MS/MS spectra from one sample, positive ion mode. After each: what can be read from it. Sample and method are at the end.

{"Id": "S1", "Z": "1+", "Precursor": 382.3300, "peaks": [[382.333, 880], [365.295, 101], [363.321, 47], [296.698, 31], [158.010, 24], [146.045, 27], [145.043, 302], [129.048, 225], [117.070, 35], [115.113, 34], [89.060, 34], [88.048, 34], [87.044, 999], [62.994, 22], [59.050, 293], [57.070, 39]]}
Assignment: Low-mass fragments fit 87.044 C4H7O2+, 59.050 C3H7O+. No confident formula. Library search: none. It comes off at 5.0 min.

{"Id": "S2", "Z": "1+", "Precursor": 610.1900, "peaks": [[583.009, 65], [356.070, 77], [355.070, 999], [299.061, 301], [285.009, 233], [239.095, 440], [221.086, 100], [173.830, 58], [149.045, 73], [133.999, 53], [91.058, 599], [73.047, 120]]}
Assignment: Likely siloxane background ion. It comes off at 3.8 min.

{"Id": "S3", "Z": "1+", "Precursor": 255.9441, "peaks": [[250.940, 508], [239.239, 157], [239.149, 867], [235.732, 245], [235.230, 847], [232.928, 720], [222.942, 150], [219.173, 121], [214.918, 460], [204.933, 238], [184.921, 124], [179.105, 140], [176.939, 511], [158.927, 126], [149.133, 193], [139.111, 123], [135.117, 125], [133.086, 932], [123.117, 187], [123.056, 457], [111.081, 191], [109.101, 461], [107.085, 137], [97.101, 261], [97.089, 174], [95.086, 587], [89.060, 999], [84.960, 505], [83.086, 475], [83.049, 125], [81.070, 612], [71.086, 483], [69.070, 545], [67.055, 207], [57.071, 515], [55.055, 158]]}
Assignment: Low-mass fragments fit 55.055 C4H7+. No confident formula. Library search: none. It comes off at 4.8 min.

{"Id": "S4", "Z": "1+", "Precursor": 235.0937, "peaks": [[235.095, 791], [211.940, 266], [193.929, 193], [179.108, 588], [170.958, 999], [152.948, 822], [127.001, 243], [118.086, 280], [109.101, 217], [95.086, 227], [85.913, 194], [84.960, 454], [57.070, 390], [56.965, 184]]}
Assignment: Tentative composition C11H16NaO4+. This ion alone may not settle the call. It comes off at 3.8 min.

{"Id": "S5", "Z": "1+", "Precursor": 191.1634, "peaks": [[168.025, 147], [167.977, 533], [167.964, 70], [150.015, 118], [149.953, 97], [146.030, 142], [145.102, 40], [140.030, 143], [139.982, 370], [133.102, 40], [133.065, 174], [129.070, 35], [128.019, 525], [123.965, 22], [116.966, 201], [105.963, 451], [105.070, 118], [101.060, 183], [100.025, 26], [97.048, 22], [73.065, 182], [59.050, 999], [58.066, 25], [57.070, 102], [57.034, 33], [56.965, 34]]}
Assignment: C10H23O3+; most likely C10H22O3 as [M+H]+. No structure assigned. Much of the strong signal is not assigned to this ion. It comes off at 3.4 min.

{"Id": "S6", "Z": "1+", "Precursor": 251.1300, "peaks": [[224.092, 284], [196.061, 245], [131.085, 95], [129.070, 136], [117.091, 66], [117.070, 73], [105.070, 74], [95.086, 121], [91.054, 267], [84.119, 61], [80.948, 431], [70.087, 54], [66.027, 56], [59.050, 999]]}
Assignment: Low-mass fragments fit 131.085 C10H11+, 129.070 C10H9+, 117.070 C9H9+, 105.070 C8H9+, 95.086 C7H11+, 91.054 C7H7+, 59.050 C3H7O+. Commonly read as 91.054 (benzyl or tropylium), though other structures fit. No confident formula. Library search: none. It comes off at 4.4 min.

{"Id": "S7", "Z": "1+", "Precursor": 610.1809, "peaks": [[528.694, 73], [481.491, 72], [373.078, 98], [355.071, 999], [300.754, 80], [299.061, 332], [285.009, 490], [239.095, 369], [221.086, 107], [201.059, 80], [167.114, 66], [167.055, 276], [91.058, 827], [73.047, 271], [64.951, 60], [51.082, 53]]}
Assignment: Likely siloxane background ion. It comes off at 2.4 min.

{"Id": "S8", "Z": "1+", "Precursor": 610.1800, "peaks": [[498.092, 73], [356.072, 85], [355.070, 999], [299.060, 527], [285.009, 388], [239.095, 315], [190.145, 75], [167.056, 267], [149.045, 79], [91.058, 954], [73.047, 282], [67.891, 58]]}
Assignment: Likely siloxane background ion. It comes off at 3.1 min.

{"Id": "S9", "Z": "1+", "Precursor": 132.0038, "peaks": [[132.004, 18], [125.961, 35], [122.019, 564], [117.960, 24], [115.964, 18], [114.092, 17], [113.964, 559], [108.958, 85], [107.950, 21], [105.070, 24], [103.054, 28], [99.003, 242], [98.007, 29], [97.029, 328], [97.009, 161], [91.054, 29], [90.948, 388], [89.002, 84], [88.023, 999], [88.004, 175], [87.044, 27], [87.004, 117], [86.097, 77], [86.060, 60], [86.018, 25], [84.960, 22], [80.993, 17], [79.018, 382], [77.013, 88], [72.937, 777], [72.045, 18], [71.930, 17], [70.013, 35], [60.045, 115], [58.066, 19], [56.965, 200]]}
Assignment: No confident formula. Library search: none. It comes off at 1.6 min.

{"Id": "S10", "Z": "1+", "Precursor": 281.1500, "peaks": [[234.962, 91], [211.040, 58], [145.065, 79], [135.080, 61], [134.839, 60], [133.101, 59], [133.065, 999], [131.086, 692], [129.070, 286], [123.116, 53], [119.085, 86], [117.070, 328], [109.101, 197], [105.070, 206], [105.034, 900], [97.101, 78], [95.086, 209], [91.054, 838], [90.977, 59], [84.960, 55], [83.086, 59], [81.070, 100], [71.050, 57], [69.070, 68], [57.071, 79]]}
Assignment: Low-mass fragments fit 133.101 C10H13+, 131.086 C10H11+, 129.070 C10H9+, 123.116 C9H15+, 119.085 C9H11+, 117.070 C9H9+, 109.101 C8H13+, 105.070 C8H9+, 97.101 C7H13+, 95.086 C7H11+, 91.054 C7H7+, 83.086 C6H11+, 81.070 C6H9+, 71.050 C4H7O+, 69.070 C5H9+, 57.071 C4H9+. Commonly read as 91.054 (benzyl or tropylium), though other structures fit. No confident formula. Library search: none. It comes off at 4.9 min.

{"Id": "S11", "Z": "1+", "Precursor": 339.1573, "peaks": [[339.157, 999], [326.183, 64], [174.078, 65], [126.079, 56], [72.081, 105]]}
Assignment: Tentative composition C19H24NaO4+. This ion alone may not settle the call. It comes off at 3.9 min.

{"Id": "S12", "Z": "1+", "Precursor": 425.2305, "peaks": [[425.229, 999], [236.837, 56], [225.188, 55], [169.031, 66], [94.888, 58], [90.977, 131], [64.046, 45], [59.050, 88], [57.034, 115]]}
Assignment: Composition C24H34NaO5+; not identified further. This ion alone may not settle the call. It comes off at 4.9 min.

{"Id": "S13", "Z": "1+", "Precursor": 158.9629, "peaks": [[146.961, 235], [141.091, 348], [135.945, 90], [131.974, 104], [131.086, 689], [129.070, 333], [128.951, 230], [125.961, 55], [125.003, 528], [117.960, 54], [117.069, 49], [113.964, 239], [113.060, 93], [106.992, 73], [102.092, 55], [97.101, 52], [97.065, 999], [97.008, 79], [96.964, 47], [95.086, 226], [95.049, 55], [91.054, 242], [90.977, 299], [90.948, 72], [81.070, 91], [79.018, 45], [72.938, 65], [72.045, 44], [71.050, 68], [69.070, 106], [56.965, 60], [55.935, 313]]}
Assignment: Reads as iron adduct ion (FeC3H5NO3+). It comes off at 4.6 min.

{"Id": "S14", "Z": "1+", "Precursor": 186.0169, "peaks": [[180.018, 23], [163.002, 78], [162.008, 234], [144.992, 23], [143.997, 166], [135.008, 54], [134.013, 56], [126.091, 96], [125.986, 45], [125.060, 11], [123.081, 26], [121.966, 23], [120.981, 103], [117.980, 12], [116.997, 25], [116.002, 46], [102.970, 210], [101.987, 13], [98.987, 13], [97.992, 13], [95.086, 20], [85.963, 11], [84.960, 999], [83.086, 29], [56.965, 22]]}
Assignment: Reads as calcium adduct ion (CaC4H8N3O3+). It comes off at 4.6 min.

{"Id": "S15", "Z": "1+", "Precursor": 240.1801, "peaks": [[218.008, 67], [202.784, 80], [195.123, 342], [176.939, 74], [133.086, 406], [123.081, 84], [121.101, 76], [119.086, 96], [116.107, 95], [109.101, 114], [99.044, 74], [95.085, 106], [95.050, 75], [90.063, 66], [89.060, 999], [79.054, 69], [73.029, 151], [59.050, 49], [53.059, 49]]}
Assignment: [M+NH4]+ of C10H22O5, probably 3,6,9,12-Tetraoxatetradecan-1-ol, CCOCCOCCOCCOCCO. It comes off at 3.1 min.
Ranked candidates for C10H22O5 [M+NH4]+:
- 3,6,9,12-Tetraoxatetradecan-1-ol, CCOCCOCCOCCOCCO (73%)
- other (27%)
Peak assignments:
- 59.050 = C3H7O+
- 73.029 = C3H5O2+
- 79.054 = C6H7+
- 89.060 = C4H9O2+
- 95.050 = C6H7O+
- 95.085 = C7H11+
- 99.044 = C5H7O2+
- 109.101 = C8H13+
- 119.086 = C9H11+
- 121.101 = C9H13+
- 123.081 = C8H11O+
- 195.123 = C8H19O5+

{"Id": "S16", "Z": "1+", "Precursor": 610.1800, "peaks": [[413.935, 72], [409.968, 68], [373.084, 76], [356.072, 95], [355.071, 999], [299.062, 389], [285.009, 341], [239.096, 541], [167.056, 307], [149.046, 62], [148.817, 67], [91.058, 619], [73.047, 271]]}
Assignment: Likely siloxane background ion. It comes off at 4.2 min.

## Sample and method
Mass spectrometer: Q Exactive
Sample: run type: blank; method: C18 positive ESI, Q Exactive
Data set: Amerindians UrbanizationGradient
Repository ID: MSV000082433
